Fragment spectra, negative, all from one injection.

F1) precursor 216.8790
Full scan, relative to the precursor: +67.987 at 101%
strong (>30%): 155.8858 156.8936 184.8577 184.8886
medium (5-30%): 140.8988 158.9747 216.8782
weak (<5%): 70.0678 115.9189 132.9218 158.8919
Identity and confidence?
Likely inorganic or metal-containing ion. RT = 36.0 min Energy setting: 21.5.

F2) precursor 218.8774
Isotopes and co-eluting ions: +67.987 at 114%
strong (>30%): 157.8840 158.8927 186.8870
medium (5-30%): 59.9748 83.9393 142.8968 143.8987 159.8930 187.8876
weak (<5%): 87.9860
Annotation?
Likely inorganic or metal-containing ion. RT = 36.0 min Energy setting: 21.5.

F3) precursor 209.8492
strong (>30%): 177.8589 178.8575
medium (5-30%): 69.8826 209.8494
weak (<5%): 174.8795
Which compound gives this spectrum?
Likely inorganic or metal-containing ion. This scan alone may not settle the call. RT = 36.0 min Energy setting: 21.5.

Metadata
Species: Solanum lycopersicum
Acquired on: Thermo Q Exactive Plus Orbitrap
Preparation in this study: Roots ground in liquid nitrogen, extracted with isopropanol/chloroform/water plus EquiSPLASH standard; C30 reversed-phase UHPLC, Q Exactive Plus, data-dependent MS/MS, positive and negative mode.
Sample metadata: material: roots; treatment: control (no waterlogging); method: C30 reversed phase, negative mode; extract: isopropanol/chloroform/methanol lipid extraction; strain: Moneymaker
Title: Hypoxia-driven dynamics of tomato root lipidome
